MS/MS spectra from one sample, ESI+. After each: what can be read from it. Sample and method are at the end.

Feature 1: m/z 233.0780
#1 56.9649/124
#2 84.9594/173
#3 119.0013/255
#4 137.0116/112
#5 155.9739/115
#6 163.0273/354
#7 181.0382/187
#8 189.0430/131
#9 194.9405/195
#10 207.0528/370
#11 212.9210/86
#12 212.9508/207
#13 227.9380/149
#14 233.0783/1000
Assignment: Ion formula C11H14NaO4+; adduct and structure open. Another ion of the same compound would help confirm this. Much of the strong signal is not assigned to this ion. It comes off at 2.6 min.

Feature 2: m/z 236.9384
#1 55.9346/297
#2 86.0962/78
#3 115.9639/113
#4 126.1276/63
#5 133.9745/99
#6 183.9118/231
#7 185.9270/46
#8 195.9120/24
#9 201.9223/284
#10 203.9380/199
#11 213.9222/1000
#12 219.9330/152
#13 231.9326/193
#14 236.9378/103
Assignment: Reads as inorganic or metal-containing ion. Confidence 0.80. It comes off at 3.2 min.

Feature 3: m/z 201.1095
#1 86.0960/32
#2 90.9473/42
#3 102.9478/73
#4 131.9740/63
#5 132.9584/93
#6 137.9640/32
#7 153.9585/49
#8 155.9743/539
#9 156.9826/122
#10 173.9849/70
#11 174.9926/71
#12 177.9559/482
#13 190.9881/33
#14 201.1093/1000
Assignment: Ion formula C8H18NaO4+; adduct and structure open. Another ion of the same compound would help confirm this. It comes off at 3.3 min.

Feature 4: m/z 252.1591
#1 51.9158/13
#2 58.0653/99 (C3H8N+)
#3 90.9474/18
#4 91.0539/192 (C7H7+)
#5 119.0488/47 (C8H7O+)
#6 130.9659/14
#7 148.9768/38
#8 155.9754/14
#9 193.0856/803 (C11H13O3+ (loss of C3H9N))
#10 208.8826/22
#11 219.8741/27
#12 226.8920/27
#13 232.0690/13
#14 252.1588/1000 (precursor)
Assignment: Ion C14H22NO3+, likely [M]+ of C14H22NO3; structure open. Confidence 0.88. It comes off at 2.4 min.
Candidates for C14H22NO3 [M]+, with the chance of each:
- 14% C[N+](C)(C)CCOC(=O)C(O)Cc1ccccc1 (in silico)
- 86% none of these

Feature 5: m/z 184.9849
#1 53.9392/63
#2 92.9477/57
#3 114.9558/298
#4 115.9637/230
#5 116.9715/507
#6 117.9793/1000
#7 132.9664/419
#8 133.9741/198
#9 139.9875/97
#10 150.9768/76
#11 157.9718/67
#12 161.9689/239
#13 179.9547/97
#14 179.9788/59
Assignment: Reads as inorganic or metal-containing ion. Confidence 0.80. It comes off at 2.6 min.

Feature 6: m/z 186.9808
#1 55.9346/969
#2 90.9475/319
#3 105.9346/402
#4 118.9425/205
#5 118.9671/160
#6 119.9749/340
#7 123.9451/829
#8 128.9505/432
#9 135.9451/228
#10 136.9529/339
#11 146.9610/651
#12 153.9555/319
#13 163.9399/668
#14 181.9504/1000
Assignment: Reads as inorganic or metal-containing ion. Confidence 0.80. It comes off at 3.2 min.

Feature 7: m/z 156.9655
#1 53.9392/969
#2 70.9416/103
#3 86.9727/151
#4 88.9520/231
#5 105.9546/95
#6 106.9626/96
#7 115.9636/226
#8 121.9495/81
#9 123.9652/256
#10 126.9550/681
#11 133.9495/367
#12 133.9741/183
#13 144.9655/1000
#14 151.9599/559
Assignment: Reads as inorganic or metal-containing ion. Confidence 0.80. It comes off at 2.6 min.

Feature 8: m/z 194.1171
#1 58.0652/174 (C3H8N+)
#2 60.0807/11
#3 63.9126/10
#4 72.9366/8
#5 107.0482/12
#6 108.9603/7
#7 113.9628/24
#8 131.9737/25
#9 135.0436/525 (C8H7O2+ (loss of C3H9N))
#10 141.9700/18
#11 149.0589/8
#12 170.9725/31
#13 188.9241/13
#14 194.1169/1000 (precursor)
Assignment: Ion C11H16NO2+, likely [M]+ of C11H16NO2; structure open. Confidence 0.86. It comes off at 2.7 min.
Candidates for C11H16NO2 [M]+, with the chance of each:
- 52% (4-carboxyphenyl)methyl-trimethylazanium, C[N+](C)(C)Cc1ccc(C(=O)O)cc1
- 6% (3-carboxyphenyl)methyl-trimethylazanium, C[N+](C)(C)Cc1cccc(C(=O)O)c1
- 42% none of these

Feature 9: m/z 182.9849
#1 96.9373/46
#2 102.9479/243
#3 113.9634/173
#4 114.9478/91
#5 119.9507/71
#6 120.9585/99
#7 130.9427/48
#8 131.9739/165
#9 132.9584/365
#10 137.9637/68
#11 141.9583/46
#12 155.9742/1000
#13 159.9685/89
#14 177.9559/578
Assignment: Reads as inorganic or metal-containing ion. Confidence 0.80. It comes off at 2.3 min.

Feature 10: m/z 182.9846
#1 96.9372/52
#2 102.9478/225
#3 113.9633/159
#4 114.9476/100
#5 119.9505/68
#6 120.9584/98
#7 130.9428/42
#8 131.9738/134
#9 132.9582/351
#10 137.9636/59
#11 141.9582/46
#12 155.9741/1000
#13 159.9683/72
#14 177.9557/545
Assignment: Reads as inorganic or metal-containing ion. Confidence 0.80. It comes off at 2.7 min.

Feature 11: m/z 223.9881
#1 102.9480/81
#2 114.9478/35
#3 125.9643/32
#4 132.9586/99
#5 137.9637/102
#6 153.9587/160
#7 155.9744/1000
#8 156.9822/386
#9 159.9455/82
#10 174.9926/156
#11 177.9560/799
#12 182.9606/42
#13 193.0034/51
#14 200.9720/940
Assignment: Reads as inorganic or metal-containing ion. Confidence 0.80. It comes off at 2.5 min.

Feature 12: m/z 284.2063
#1 63.9127/21
#2 87.0434/12
#3 89.0595/915 (C4H9O2+)
#4 107.0701/32
#5 133.0856/688 (C6H13O3+)
#6 151.0959/63 (C6H15O4+)
#7 177.1118/125
#8 195.1228/42 (C8H19O5+ (loss of C4H11NO))
#9 224.9742/38
#10 239.1483/1000 (C10H23O6+ (loss of C2H7N))
#11 242.9852/10
#12 269.9775/17
#13 284.2061/13 (precursor)
Assignment: [M+NH4]+ of C12H26O6; best candidate, uncertain: 3,6,9,12,15-Pentaoxaheptadecan-1-ol, CCOCCOCCOCCOCCOCCO. Class: Organooxygen compounds. Confidence 0.55. It comes off at 3.0 min.
Candidates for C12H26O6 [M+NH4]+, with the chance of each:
- 55% 3,6,9,12,15-Pentaoxaheptadecan-1-ol, CCOCCOCCOCCOCCOCCO
- 45% none of these

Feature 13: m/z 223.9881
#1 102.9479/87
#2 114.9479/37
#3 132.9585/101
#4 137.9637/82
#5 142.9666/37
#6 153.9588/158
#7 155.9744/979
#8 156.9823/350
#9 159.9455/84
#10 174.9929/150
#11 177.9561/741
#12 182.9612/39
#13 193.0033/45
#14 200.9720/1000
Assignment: Reads as inorganic or metal-containing ion. Confidence 0.80. It comes off at 3.1 min.

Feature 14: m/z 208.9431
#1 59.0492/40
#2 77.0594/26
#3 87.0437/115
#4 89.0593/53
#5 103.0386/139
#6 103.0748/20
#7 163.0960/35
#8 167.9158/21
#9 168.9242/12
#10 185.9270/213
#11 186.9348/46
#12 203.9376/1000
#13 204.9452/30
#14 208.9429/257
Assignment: Reads as inorganic or metal-containing ion. Confidence 0.80. It comes off at 2.7 min.

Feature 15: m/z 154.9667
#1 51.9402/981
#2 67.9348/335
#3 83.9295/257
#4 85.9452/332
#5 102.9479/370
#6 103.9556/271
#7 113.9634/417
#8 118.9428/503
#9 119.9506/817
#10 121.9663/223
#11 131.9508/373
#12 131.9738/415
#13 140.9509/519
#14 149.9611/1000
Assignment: Reads as inorganic or metal-containing ion. Confidence 0.80. It comes off at 2.8 min.

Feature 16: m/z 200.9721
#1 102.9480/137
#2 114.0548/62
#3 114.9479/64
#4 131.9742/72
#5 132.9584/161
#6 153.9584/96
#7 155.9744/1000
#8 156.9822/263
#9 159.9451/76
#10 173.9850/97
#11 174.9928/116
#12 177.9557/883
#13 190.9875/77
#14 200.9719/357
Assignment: Reads as inorganic or metal-containing ion. Confidence 0.80. It comes off at 2.8 min.

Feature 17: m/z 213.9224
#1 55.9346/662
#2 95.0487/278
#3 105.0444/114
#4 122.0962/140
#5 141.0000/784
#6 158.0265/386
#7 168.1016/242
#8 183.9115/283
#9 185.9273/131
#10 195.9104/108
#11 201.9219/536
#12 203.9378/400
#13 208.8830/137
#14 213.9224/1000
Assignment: Reads as inorganic or metal-containing ion. Confidence 0.80. It comes off at 2.8 min.

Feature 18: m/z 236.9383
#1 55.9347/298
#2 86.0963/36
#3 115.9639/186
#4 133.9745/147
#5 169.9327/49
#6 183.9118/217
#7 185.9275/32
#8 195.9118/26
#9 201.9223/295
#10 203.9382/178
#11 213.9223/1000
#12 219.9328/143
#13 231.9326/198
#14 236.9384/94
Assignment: Reads as inorganic or metal-containing ion. Confidence 0.80. It comes off at 2.4 min.

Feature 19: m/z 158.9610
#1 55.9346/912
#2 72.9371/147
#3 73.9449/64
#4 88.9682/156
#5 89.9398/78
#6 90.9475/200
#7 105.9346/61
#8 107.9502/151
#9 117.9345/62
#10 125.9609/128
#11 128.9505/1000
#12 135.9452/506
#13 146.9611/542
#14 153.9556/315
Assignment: Reads as inorganic or metal-containing ion. Confidence 0.80. It comes off at 2.5 min.

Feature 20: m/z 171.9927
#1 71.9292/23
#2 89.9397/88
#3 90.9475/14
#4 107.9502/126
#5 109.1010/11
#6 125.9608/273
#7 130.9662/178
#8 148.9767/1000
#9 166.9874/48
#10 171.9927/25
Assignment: Reads as inorganic or metal-containing ion. Confidence 0.80. It comes off at 2.4 min.

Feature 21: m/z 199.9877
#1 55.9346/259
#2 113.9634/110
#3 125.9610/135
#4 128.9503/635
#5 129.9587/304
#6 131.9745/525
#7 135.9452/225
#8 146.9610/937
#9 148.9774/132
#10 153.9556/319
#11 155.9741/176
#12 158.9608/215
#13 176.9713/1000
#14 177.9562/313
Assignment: Reads as inorganic or metal-containing ion. Confidence 0.80. It comes off at 2.5 min.

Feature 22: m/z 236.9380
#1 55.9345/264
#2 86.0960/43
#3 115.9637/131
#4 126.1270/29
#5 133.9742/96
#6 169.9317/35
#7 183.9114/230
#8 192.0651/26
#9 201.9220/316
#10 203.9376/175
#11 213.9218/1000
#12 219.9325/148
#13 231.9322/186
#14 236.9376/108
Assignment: Reads as inorganic or metal-containing ion. Confidence 0.80. It comes off at 2.7 min.

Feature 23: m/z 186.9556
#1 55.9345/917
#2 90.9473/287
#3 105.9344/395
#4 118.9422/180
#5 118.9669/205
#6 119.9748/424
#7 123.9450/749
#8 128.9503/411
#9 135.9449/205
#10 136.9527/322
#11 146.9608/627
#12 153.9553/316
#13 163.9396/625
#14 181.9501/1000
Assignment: Reads as inorganic or metal-containing ion. Confidence 0.80. It comes off at 2.6 min.

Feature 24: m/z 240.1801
#1 81.0703/11
#2 84.9592/19
#3 89.0595/699 (C4H9O2+)
#4 107.0699/96 (C4H11O3+ (*OCCOCCO))
#5 133.0857/341
#6 151.0959/59 (C6H15O4+ (*OCCOCCOCCO))
#7 155.9746/19
#8 177.1119/69 (C8H17O4+ (loss of C2H9NO))
#9 195.1223/1000 (C8H19O5+ (loss of C2H7N))
#10 206.8879/13
#11 220.8835/52
#12 229.9039/17
#13 235.8825/11
Assignment: [M+NH4]+ of C10H22O5, probably 3,6,9,12-Tetraoxatetradecan-1-ol, CCOCCOCCOCCOCCO. Class: Organooxygen compounds. Confidence 0.73. It comes off at 2.5 min.
Candidates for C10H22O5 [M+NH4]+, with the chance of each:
- 73% 3,6,9,12-Tetraoxatetradecan-1-ol, CCOCCOCCOCCOCCO
- 27% none of these

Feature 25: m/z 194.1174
#1 53.9394/9
#2 58.0653/194 (C3H8N+)
#3 59.0731/6
#4 107.0489/7
#5 108.9606/7
#6 113.9633/14
#7 131.9739/21
#8 135.0439/527 (C8H7O2+ (loss of C3H9N))
#9 141.9701/13
#10 149.0602/6
#11 170.9731/22
#12 188.9247/12
#13 194.1173/1000 (precursor)
Assignment: Ion C11H16NO2+, likely [M]+ of C11H16NO2; structure open. Confidence 0.87. It comes off at 2.3 min.
Candidates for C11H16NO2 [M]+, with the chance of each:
- 53% (4-carboxyphenyl)methyl-trimethylazanium, C[N+](C)(C)Cc1ccc(C(=O)O)cc1
- 6% (3-carboxyphenyl)methyl-trimethylazanium, C[N+](C)(C)Cc1cccc(C(=O)O)c1
- 41% none of these

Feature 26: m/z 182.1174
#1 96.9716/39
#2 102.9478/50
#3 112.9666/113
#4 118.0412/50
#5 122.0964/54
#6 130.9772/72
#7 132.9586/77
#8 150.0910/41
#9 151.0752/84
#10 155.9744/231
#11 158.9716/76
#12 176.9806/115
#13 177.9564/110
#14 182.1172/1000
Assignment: Tentative composition C10H16NO2+. It comes off at 2.4 min.

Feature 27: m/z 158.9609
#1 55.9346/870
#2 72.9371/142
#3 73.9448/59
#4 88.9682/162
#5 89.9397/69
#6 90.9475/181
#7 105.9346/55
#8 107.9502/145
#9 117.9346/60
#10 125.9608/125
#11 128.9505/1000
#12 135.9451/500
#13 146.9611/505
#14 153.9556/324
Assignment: Reads as inorganic or metal-containing ion. Confidence 0.80. It comes off at 3.1 min.

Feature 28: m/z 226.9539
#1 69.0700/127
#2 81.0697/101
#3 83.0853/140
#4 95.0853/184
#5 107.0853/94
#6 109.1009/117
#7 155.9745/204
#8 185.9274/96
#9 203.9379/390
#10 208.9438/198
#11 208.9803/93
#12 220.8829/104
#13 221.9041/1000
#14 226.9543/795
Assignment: Probably not a sample metabolite as such: iron adduct ion, FeC3H9NO5S+. This scan alone may not settle the call. Confidence 0.76. It comes off at 2.8 min.

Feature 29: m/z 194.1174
#1 53.9391/12
#2 58.0653/165 (C3H8N+)
#3 59.0730/11
#4 63.9918/18
#5 72.0804/11
#6 108.9609/17
#7 113.9633/17
#8 131.9744/16
#9 135.0437/527 (C8H7O2+ (loss of C3H9N))
#10 141.9701/18
#11 149.0590/12
#12 170.9724/24
#13 176.0699/10
#14 194.1171/1000 (precursor)
Assignment: Ion C11H16NO2+, likely [M]+ of C11H16NO2; structure open. Confidence 0.86. It comes off at 3.3 min.
Candidates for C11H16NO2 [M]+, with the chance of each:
- 52% (4-carboxyphenyl)methyl-trimethylazanium, C[N+](C)(C)Cc1ccc(C(=O)O)cc1
- 6% (3-carboxyphenyl)methyl-trimethylazanium, C[N+](C)(C)Cc1cccc(C(=O)O)c1
- 42% none of these

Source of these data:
This injection: method: laboratory 16; run type: blank
Data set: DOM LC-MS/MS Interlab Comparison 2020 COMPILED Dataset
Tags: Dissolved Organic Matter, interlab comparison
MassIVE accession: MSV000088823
